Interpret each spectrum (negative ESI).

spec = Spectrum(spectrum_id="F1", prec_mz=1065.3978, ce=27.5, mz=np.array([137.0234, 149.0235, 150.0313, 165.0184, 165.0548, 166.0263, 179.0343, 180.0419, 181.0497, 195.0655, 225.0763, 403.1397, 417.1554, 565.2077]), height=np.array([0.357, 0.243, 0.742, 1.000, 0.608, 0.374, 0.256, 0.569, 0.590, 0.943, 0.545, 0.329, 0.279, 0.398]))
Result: By mass alone: 166.0263 C6H4N3O3-, 150.0313 C6H4N3O2-.

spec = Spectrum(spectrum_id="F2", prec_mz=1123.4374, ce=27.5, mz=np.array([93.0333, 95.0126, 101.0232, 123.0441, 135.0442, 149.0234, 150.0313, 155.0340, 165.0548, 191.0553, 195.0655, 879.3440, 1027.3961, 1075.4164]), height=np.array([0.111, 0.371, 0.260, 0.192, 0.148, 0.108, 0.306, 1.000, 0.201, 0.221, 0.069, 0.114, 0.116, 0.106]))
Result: By mass alone: 150.0313 C6H4N3O2-.

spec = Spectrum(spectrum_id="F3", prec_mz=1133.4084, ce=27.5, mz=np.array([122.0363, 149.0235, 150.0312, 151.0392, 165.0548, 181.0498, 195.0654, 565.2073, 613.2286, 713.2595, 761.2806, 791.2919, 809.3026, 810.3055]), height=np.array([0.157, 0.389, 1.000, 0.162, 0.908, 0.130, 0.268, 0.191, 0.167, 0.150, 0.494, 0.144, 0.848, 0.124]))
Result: Losses from the precursor: C12H20O10 to 809.3026. By mass alone: 150.0312 C6H4N3O2-, 122.0363 C5H4N3O-.

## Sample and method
Organism listed for the study: Lonicera japonica
MS platform: Q Exactive
Dataset: Reference metabolome of Lonicera japonica, several tissues, redundant spectra removed
